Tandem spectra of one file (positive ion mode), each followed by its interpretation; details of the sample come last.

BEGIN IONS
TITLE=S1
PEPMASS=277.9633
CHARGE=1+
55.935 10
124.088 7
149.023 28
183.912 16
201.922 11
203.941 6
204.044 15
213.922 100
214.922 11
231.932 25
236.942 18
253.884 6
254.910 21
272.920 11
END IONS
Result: Likely inorganic or metal-containing ion. Retention time: 0.1 min.

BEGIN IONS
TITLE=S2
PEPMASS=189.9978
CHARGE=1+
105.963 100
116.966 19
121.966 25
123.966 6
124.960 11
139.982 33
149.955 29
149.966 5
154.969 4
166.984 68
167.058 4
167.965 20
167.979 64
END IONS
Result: Likely inorganic or metal-containing ion. Retention time: 0.1 min.

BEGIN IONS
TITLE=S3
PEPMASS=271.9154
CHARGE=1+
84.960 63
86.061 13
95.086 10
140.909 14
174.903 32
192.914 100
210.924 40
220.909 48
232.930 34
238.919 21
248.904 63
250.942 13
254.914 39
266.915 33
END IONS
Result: Likely inorganic or metal-containing ion. Retention time: 0.1 min.

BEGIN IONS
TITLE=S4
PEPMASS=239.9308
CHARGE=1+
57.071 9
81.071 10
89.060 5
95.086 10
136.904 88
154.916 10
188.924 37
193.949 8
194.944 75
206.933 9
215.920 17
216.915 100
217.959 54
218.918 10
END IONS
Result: Likely inorganic or metal-containing ion. Retention time: 0.2 min.

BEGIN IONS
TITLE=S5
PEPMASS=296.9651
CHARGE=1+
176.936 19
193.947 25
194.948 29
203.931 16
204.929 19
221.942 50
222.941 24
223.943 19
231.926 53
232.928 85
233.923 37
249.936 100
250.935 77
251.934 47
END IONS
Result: Likely inorganic or metal-containing ion. Retention time: 0.2 min.

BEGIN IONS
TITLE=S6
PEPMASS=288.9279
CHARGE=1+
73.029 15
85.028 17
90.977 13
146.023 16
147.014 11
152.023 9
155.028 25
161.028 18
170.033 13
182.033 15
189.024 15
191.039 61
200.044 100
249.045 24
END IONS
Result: Fragments with one fitting formula: 85.028 C4H5O2+, 73.029 C3H5O2+. Retention time: 0.2 min.

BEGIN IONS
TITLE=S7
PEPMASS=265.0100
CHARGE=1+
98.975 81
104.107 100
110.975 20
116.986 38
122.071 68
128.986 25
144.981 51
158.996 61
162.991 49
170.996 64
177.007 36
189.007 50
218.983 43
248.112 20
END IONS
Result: Likely inorganic or metal-containing ion. This scan alone may not settle the call. Retention time: 0.2 min.

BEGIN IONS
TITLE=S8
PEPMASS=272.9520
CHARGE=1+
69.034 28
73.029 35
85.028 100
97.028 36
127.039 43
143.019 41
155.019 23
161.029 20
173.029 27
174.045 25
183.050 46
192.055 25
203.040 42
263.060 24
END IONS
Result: No confident match or formula. Retention time: 0.2 min.

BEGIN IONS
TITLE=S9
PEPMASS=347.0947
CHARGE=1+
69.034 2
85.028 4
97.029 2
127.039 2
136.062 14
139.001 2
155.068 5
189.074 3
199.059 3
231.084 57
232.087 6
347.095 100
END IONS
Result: Ion formula probably C12H20NaO10+. Retention time: 0.3 min.
Annotated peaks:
69.034 = C4H5O+
85.028 = C4H5O2+
97.029 = C5H5O2+
127.039 = C6H7O3+
139.001 = C4H4NaO4+
155.068 = C6H12NaO3+
189.074 = C6H14NaO5+
231.084 = C8H16NaO6+
347.095 = C12H20NaO10+ (precursor)

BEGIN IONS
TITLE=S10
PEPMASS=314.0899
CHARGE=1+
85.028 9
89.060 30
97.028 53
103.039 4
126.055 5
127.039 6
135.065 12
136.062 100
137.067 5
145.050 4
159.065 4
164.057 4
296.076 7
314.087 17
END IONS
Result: Tentatively 5'-Deoxy-5'-(methylsulfinyl)adenosine, C[S+]([O-])CC1OC(n2cnc3c(N)ncnc32)C(O)C1O or a related isomer (C11H15N5O4S, [M+H]+). Retention time: 0.3 min.
Chance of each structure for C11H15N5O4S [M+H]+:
5'-Deoxy-5'-(methylsulfinyl)adenosine, C[S+]([O-])CC1OC(n2cnc3c(N)ncnc32)C(O)C1O: 0.15
something else: 0.85
Annotated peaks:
85.028 = C4H5O2+
89.060 = C4H9O2+
97.028 = C5H5O2+
103.039 = C4H7O3+
126.055 = C6H8NO2+
127.039 = C6H7O3+
135.065 = C5H11O4+
136.062 = C5H6N5+
145.050 = C6H9O4+
159.065 = C7H11O4+
164.057 = C6H6N5O+

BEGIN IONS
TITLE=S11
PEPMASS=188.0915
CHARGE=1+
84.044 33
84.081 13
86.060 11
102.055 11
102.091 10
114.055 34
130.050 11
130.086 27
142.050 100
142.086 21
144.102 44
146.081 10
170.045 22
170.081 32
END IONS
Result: Ion C8H14NO4+, likely [M+H]+ of C8H13NO4; structure open. Retention time: 0.4 min.
Annotated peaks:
84.044 = C4H6NO+
84.081 = C5H10N+
86.060 = C4H8NO+
102.055 = C4H8NO2+ (loss of C4H6O2)
102.091 = C5H12NO+ (loss of C3H2O3)
114.055 = C5H8NO2+ (loss of C3H6O2)
130.050 = C5H8NO3+ (loss of C3H6O)
130.086 = C6H12NO2+ (loss of C2H2O2)
142.050 = C6H8NO3+ (loss of C2H6O)
142.086 = C7H12NO2+ (loss of CH2O2)
144.102 = C7H14NO2+ (loss of CO2)
146.081 = C6H12NO3+ (loss of C2H2O)
170.081 = C8H12NO3+ (loss of H2O)

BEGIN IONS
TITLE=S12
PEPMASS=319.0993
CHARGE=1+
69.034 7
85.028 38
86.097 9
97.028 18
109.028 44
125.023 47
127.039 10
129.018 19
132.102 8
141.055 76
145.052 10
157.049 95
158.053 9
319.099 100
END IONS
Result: Fragments with one fitting formula: 86.097 C5H12N+, 85.028 C4H5O2+, 69.034 C4H5O+. Retention time: 0.4 min.

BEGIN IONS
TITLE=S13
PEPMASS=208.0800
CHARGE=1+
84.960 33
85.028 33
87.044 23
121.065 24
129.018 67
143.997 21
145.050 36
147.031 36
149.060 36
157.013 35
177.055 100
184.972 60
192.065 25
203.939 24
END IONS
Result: Fragments with one fitting formula: 87.044 C4H7O2+, 85.028 C4H5O2+. Retention time: 0.4 min.

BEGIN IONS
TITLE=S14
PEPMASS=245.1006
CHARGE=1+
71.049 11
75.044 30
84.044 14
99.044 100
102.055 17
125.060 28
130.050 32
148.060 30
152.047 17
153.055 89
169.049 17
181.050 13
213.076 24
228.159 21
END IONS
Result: Ion formula probably C11H17O6+. Retention time: 0.4 min.
Annotated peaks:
71.049 = C4H7O+
75.044 = C3H7O2+
99.044 = C5H7O2+
125.060 = C7H9O2+
152.047 = C8H8O3+•
153.055 = C8H9O3+ (loss of C3H8O3)
169.049 = C8H9O4+ (loss of C3H8O2)
181.050 = C9H9O4+ (loss of C2H8O2)
213.076 = C10H13O5+ (loss of CH4O)

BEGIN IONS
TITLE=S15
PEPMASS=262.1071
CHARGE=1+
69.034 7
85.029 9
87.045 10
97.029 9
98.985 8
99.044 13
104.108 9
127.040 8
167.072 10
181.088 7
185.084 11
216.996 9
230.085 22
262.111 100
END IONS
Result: Fragments with one fitting formula: 104.108 C5H14NO+, 97.029 C5H5O2+, 87.045 C4H7O2+, 85.029 C4H5O2+, 69.034 C4H5O+. Retention time: 0.4 min.

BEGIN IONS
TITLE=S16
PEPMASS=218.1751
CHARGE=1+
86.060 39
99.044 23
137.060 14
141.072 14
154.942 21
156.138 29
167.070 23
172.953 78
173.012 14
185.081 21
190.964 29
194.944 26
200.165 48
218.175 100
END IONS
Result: Ion C11H24NO3+, likely [M+H]+ of C11H23NO3; structure open. Much of the strong signal is not assigned to this ion. Retention time: 0.5 min.

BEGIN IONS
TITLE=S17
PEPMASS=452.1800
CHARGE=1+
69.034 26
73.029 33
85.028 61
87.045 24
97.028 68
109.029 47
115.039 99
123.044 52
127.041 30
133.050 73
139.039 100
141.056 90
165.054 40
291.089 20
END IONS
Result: Ion formula probably C18H30NO12+. Retention time: 0.5 min.
Annotated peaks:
69.034 = C4H5O+
73.029 = C3H5O2+
85.028 = C4H5O2+
87.045 = C4H7O2+
97.028 = C5H5O2+
109.029 = C6H5O2+
115.039 = C5H7O3+
123.044 = C7H7O2+
133.050 = C5H9O4+
139.039 = C7H7O3+
165.054 = C9H9O3+

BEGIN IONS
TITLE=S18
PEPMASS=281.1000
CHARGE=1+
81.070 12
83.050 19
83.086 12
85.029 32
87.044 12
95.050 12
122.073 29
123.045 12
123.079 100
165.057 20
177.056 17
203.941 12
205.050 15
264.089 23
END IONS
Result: Fragments with one fitting formula: 95.050 C6H7O+, 87.044 C4H7O2+, 85.029 C4H5O2+, 83.086 C6H11+, 83.050 C5H7O+, 81.070 C6H9+. Retention time: 0.5 min.

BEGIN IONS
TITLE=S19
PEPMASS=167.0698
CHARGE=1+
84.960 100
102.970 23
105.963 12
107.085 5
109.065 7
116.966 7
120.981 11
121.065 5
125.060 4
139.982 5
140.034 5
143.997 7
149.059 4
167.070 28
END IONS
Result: Composition C9H11O3+; not identified further. May be an in-source fragment. Much of the strong signal is not assigned to this ion. Retention time: 0.6 min.

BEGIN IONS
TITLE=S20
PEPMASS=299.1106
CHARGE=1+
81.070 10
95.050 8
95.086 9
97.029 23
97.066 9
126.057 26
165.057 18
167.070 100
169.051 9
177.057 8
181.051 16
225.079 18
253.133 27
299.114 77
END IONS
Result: Ion formula probably C12H20NaO7+. This spectrum alone may not be enough to confirm it. Retention time: 0.6 min.
Chance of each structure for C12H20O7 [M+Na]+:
Triethyl citrate, CCOC(=O)CC(O)(CC(=O)OCC)C(=O)OCC: 0.31
something else: 0.69
Annotated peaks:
81.070 = C6H9+
95.050 = C6H7O+
95.086 = C7H11+
97.029 = C5H5O2+
97.066 = C6H9O+
167.070 = C9H11O3+

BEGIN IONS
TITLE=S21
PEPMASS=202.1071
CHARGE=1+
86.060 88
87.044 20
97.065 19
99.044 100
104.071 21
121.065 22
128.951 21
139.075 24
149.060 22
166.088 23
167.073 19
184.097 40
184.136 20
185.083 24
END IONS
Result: [M+H]+ of C9H15NO4; best candidate, uncertain: 4-(4-oxopentanoylamino)butanoic acid, CC(=O)CCC(=O)NCCCC(=O)O. Retention time: 0.6 min.
Chance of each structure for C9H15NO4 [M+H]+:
4-(4-oxopentanoylamino)butanoic acid, CC(=O)CCC(=O)NCCCC(=O)O: 0.59
something else: 0.41
Annotated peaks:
86.060 = C4H8NO+
87.044 = C4H7O2+
97.065 = C6H9O+
99.044 = C5H7O2+
104.071 = C4H10NO2+ (loss of C5H6O2)
121.065 = C8H9O+ (loss of CH7NO3)
139.075 = C8H11O2+ (loss of CH5NO2)
149.060 = C9H9O2+ (loss of 2 H2O + NH3)
184.097 = C9H14NO3+ (loss of H2O)

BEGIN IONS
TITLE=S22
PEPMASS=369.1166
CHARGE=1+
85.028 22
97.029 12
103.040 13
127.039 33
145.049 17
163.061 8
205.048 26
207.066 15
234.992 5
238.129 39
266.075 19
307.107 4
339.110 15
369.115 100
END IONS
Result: Ion C15H22NaO9+, likely [M+Na]+ of C15H22O9; structure open. This scan alone may not settle the call. Retention time: 0.6 min.
Annotated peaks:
85.028 = C4H5O2+
97.029 = C5H5O2+
103.040 = C4H7O3+
127.039 = C6H7O3+
145.049 = C6H9O4+
205.048 = C9H10NaO4+
207.066 = C11H11O4+
266.075 = C11H15NaO6+•
369.115 = C15H22NaO9+ (precursor)

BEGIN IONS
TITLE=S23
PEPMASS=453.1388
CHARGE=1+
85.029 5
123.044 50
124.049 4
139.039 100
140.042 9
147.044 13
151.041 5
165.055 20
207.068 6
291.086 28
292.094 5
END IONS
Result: Tentatively Catechin 7-O-glucopyranoside, OCC1OC(Oc2cc(O)c3c(c2)OC(c2ccc(O)c(O)c2)C(O)C3)C(O)C(O)C1O or a related isomer (C21H24O11, [M+H]+). Class: Flavonoids. Retention time: 0.6 min.
Chance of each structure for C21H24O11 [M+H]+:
Catechin 7-O-glucopyranoside, OCC1OC(Oc2cc(O)c3c(c2)OC(c2ccc(O)c(O)c2)C(O)C3)C(O)C(O)C1O: 0.50
Catechin-5-O-glucoside, OCC1OC(Oc2cc(O)cc3c2CC(O)C(c2ccc(O)c(O)c2)O3)C(O)C(O)C1O: 0.17
Catechin 4'-O-glucopyranoside, OCC1OC(Oc2ccc(C3Oc4cc(O)cc(O)c4CC3O)cc2O)C(O)C(O)C1O: 0.07
Catechin 3'-glucoside, OCC1OC(Oc2cc(C3Oc4cc(O)cc(O)c4CC3O)ccc2O)C(O)C(O)C1O: 0.05
something else: 0.21
Annotated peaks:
85.029 = C4H5O2+
123.044 = C7H7O2+
139.039 = C7H7O3+
147.044 = C9H7O2+
165.055 = C9H9O3+
291.086 = C15H15O6+

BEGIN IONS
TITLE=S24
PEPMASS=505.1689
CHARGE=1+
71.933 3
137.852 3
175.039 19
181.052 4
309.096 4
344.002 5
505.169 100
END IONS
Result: Ion formula probably C23H30NaO11+. This scan alone may not settle the call. Retention time: 0.6 min.
Chance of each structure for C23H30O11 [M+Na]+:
COc1cc(C(CO)C(O)c2ccc(OC3OC(CO)C(O)C(O)C3O)c(OC)c2)ccc1O: 0.11
something else: 0.89
Annotated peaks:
175.039 = C10H7O3+
505.169 = C23H30NaO11+ (precursor)

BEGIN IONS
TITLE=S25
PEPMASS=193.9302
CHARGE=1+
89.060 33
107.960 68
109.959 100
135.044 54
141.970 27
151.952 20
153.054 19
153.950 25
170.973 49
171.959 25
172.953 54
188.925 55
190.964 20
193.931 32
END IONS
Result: Likely inorganic or metal-containing ion. Retention time: 0.6 min.

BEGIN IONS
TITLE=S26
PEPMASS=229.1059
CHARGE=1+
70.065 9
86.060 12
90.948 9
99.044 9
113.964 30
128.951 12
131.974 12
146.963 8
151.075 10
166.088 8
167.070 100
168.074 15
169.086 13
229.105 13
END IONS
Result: Tentatively chlamydospordiol, COc1cc(=O)oc(C(C)C(C)O)c1CO or a related isomer (C11H16O5, [M+H]+). Retention time: 0.7 min.
Chance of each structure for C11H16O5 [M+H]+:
chlamydospordiol, COc1cc(=O)oc(C(C)C(C)O)c1CO: 0.43
something else: 0.57
Annotated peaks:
99.044 = C5H7O2+
151.075 = C9H11O2+ (loss of C2H6O3)
167.070 = C9H11O3+ (loss of C2H6O2)
169.086 = C9H13O3+ (loss of C2H4O2)
229.105 = C11H17O5+ (precursor)

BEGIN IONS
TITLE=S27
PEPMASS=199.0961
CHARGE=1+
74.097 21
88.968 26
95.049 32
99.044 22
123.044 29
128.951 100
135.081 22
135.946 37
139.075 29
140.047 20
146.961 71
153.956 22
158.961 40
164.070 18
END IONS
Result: Composition C10H15O4+; not identified further. This scan alone may not settle the call. Much of the strong signal is not assigned to this ion. Retention time: 0.7 min.

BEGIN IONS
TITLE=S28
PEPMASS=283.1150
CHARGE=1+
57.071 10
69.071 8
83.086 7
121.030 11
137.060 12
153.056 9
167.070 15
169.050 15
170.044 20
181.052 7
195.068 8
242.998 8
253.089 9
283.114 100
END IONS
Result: Fragments with one fitting formula: 83.086 C6H11+, 69.071 C5H9+, 57.071 C4H9+. Retention time: 0.7 min.

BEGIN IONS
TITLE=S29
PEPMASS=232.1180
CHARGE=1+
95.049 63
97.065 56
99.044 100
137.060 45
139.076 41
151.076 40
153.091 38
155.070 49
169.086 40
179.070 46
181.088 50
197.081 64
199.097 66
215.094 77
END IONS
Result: Ion formula probably C10H18NO5+. Retention time: 0.7 min.
Annotated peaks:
95.049 = C6H7O+
97.065 = C6H9O+
99.044 = C5H7O2+
137.060 = C8H9O2+ (loss of C2H9NO3)
139.076 = C8H11O2+ (loss of C2H7NO3)
151.076 = C9H11O2+ (loss of CH7NO3)
153.091 = C9H13O2+ (loss of CH5NO3)
155.070 = C8H11O3+ (loss of C2H7NO2)
169.086 = C9H13O3+ (loss of CH5NO2)
179.070 = C10H11O3+ (loss of 2 H2O + NH3)
197.081 = C10H13O4+ (loss of H2O + NH3)

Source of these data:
Sample origin: Homo sapiens
Instrument: Q Exactive
Preparation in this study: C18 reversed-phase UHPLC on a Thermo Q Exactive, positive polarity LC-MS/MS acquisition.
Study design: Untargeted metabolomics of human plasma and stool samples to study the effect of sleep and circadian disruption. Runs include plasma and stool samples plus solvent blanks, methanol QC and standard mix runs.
Material: feces
Method: C18 RP-UHPLC, positive mode, Q Exactive
Project: ONR HumanStudy
Keywords: Sleep
MassIVE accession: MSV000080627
